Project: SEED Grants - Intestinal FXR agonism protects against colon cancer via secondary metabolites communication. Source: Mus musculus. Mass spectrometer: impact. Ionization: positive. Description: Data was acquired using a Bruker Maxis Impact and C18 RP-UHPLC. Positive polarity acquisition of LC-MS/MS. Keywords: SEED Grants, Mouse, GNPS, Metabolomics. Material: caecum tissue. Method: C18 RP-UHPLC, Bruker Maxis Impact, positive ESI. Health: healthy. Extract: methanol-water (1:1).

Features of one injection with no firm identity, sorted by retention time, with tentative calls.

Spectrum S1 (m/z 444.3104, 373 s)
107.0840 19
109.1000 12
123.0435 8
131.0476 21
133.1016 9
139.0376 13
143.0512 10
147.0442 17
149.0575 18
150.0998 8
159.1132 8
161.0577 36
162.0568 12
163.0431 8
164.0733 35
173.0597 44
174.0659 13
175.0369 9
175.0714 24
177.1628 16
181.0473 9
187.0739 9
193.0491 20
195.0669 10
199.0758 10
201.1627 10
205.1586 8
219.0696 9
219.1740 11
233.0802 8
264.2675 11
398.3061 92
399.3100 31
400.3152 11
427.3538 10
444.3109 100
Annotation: C27H42NO4+; most likely C27H41NO4 as [M+H]+. No structure assigned.
Structure candidates for C27H41NO4 [M+H]+, most likely first: 0.19 CCC=CCC=CCC=CCCCCCCCCNC(Cc1ccc(O)c(O)c1)C(=O)O (in silico); 0.81 none of these
Peaks: 109.1000 C8H13+; 123.0435 C7H7O2+; 133.1016 C10H13+; 139.0376 C7H7O3+; 147.0442 C9H7O2+; 173.0597 C11H9O2+; 177.1628 C13H21+; 187.0739 C12H11O2+; 193.0491 C10H9O4+; 195.0669 C13H9NO+•; 199.0758 C13H11O2+; 201.1627 C15H21+; 205.1586 C14H21O+; 219.1740 C15H23O+; 233.0802 C13H13O4+; 264.2675 C18H34N+; 398.3061 C26H40NO2+ (loss of CH2O2); 444.3109 C27H42NO4+ (precursor)

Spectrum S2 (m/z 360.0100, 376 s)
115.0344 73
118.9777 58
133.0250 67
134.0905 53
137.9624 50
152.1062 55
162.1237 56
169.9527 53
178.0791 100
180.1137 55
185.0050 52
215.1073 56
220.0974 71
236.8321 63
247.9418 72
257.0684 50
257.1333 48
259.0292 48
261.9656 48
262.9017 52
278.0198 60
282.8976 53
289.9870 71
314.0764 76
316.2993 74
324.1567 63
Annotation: Best ion formula, uncertain: C13H11N3NaO4S2+. This scan alone may not settle the call.

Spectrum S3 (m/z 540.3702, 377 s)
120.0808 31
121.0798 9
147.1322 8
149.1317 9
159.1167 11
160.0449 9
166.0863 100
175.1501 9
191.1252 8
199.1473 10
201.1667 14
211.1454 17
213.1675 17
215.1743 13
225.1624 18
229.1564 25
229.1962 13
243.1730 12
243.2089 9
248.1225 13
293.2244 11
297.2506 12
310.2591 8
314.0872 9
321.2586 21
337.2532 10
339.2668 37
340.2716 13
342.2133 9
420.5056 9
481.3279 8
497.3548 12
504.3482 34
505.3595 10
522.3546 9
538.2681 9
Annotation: Tentatively Phe-DCA, CC(CCC(=O)NC(Cc1ccccc1)C(=O)O)C1CCC2C3CCC4CC(O)CCC4(C)C3CC(O)C12C or a related isomer (C33H49NO5, [M+H]+). Class: Steroids and steroid derivatives.
Structure candidates for C33H49NO5 [M+H]+, most likely first: 0.15 Phe-DCA, CC(CCC(=O)NC(Cc1ccccc1)C(=O)O)C1CCC2C3CCC4CC(O)CCC4(C)C3CC(O)C12C; 0.15 Phenylalanine conjugated chenodeoxycholic acid, CC(CCC(=O)NC(Cc1ccccc1)C(=O)O)C1CCC2C3C(O)CC4CC(O)CCC4(C)C3CCC12C; 0.70 none of these
Peaks: 120.0808 C8H10N+; 149.1317 C11H17+; 159.1167 C12H15+; 166.0863 C9H12NO2+; 199.1473 C15H19+; 225.1624 C17H21+; 243.1730 C17H23O+; 243.2089 C18H27+; 293.2244 C22H29+; 321.2586 C24H33+; 337.2532 C24H33O+; 339.2668 C24H35O+; 481.3279 C31H45O4+ (loss of C2H5NO); 504.3482 C33H46NO3+ (loss of 2 H2O); 522.3546 C33H48NO4+ (loss of H2O)

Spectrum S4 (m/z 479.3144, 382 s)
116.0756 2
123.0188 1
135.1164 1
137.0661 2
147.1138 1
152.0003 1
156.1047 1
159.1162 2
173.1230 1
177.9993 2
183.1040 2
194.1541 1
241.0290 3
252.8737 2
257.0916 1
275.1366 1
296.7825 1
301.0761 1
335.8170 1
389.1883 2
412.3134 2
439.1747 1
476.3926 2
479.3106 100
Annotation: Best ion formula, uncertain: C29H44NaO4+. This scan alone may not settle the call.

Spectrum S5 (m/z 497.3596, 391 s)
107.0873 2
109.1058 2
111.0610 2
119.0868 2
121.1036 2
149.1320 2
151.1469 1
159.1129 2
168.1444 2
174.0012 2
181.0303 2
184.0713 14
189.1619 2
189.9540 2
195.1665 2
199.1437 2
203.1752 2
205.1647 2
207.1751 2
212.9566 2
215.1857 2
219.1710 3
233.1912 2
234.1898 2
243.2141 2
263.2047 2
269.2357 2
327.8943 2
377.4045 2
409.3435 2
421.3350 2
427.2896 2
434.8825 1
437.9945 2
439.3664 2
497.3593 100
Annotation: Fragments with one fitting formula: 151.1469 C11H19+, 149.1320 C11H17+.

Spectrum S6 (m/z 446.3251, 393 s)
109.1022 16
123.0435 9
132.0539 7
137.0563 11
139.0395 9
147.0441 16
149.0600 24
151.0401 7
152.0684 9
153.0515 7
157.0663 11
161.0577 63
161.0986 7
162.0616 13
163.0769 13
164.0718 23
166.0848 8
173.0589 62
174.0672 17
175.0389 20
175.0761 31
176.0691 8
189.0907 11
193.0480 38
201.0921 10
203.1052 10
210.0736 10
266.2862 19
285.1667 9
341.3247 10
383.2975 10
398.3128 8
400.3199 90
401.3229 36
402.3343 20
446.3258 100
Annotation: Composition C27H44NO4+; not identified further. This scan alone may not settle the call.
Peaks: 123.0435 C7H7O2+; 139.0395 C7H7O3+; 147.0441 C9H7O2+; 149.0600 C9H9O2+; 166.0848 C9H12NO2+; 173.0589 C11H9O2+; 174.0672 C11H10O2+•; 175.0389 C10H7O3+; 189.0907 C12H13O2+; 193.0480 C10H9O4+; 203.1052 C13H15O2+; 400.3199 C26H42NO2+ (loss of CH2O2); 402.3343 C26H44NO2+ (loss of CO2); 446.3258 C27H44NO4+ (precursor)

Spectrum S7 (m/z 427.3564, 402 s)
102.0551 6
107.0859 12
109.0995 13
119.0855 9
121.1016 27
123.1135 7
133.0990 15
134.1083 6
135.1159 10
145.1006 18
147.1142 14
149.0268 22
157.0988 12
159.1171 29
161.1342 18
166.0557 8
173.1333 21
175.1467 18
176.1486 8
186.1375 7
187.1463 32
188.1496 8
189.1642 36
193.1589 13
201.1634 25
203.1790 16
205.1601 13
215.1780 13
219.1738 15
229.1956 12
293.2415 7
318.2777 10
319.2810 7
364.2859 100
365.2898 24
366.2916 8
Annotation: Best ion formula, uncertain: C29H47O2+. This scan alone may not settle the call.

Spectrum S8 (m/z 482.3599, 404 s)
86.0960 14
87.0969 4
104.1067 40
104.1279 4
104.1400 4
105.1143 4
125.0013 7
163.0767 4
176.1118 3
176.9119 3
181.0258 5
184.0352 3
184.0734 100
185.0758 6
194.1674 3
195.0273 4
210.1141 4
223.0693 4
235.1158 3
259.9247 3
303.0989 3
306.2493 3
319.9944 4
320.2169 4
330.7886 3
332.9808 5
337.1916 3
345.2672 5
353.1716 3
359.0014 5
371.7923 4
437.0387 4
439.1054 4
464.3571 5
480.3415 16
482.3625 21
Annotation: Probably LPC O-16:0, C24H52NO6P, as [M+H]+. This scan alone may not settle the call.
Peaks: 86.0960 C5H12N+; 104.1067 C5H14NO+; 181.0258 C5H10O5P+; 184.0734 C5H15NO4P+; 482.3625 C24H53NO6P+ (precursor)

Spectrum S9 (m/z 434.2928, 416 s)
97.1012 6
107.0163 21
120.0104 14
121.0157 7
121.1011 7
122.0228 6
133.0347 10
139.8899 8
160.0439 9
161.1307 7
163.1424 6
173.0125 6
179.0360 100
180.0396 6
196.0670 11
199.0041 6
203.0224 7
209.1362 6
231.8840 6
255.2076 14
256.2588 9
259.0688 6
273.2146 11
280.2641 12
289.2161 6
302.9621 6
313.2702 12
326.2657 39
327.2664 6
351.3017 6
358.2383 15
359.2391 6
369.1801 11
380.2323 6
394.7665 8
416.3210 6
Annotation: C22H44NO5S+; most likely C22H43NO5S as [M+H]+. No structure assigned.

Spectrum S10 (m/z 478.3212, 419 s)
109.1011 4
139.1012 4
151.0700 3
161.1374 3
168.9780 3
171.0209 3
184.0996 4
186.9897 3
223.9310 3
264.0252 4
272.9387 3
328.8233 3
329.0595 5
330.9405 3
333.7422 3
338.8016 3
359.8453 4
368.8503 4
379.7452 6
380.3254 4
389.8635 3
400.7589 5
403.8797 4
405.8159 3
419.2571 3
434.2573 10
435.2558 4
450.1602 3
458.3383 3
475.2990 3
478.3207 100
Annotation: Best ion formula, uncertain: C33H40N3+.

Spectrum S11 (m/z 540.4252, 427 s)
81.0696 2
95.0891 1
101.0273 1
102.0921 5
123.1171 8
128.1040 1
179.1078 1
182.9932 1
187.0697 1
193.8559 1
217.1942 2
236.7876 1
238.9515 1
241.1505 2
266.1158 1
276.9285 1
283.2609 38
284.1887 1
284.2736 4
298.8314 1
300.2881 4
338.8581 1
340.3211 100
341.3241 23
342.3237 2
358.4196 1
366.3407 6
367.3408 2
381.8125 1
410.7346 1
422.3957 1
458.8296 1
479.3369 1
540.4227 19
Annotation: C31H58NO6+; most likely C31H57NO6 as [M+H]+. No structure assigned. Class: Fatty Acyls.
Structure candidates for C31H57NO6 [M+H]+, most likely first: 0.23 CCCCCCCCCCCCCCCC(=O)OCCN1C(C)(C)CC(OC(=O)CCC(=O)O)CC1(C)C (in silico); 0.77 none of these
Peaks: 123.1171 C9H15+; 283.2609 C18H35O2+; 340.3211 C21H42NO2+; 540.4227 C31H58NO6+ (precursor)

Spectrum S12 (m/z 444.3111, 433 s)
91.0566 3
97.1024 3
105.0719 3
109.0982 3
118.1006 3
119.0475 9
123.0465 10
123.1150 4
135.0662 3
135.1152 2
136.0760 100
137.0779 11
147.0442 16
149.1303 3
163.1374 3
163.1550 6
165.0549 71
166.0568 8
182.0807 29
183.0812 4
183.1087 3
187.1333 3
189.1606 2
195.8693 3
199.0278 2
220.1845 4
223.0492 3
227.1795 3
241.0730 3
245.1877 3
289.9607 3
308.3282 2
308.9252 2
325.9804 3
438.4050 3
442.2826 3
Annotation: Probably FA 18:2 amide of tyrosine, C27H41NO4, as [M+H]+. This scan alone may not settle the call.
Peaks: 136.0760 C8H10NO+; 147.0442 C9H7O2+; 165.0549 C9H9O3+; 182.0807 C9H12NO3+

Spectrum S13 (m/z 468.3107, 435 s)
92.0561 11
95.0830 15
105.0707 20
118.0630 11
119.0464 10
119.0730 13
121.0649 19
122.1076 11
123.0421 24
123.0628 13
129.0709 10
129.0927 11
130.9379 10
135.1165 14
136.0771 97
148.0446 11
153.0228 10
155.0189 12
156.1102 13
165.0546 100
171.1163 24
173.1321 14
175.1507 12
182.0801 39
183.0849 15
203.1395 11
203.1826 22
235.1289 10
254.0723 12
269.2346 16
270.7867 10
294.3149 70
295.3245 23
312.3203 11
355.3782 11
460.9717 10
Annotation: Tentatively the lipid FA 20:4 amide of tyrosine (C29H41NO4, [M+H]+).

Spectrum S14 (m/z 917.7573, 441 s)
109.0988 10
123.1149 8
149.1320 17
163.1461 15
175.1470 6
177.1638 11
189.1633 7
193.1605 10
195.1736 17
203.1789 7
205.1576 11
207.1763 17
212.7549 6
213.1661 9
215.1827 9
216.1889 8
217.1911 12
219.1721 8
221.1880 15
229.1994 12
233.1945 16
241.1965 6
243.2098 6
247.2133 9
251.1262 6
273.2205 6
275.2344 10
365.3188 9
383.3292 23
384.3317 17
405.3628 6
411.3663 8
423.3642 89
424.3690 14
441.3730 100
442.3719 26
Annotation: Best ion formula, uncertain: C60H101O6+. This scan alone may not settle the call.

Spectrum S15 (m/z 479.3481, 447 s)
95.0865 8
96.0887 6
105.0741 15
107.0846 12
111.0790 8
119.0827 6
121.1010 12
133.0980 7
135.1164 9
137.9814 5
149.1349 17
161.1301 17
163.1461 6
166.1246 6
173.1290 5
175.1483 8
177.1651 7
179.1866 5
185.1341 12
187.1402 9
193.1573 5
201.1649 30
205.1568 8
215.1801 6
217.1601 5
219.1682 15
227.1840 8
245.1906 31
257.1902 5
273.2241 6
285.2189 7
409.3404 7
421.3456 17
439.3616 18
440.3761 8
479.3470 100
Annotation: Best ion formula, uncertain: C30H48NaO3+. This scan alone may not settle the call.

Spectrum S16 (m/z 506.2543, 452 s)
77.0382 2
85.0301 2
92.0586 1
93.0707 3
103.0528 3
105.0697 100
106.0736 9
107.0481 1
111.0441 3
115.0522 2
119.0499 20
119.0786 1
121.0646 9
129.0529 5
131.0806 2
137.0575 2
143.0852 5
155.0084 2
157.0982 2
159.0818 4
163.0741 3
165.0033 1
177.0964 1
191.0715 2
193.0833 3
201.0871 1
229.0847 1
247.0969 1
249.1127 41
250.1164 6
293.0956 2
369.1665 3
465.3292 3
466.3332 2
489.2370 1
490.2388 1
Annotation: Fragments with one fitting formula: 121.0646 C8H9O+, 105.0697 C8H9+.
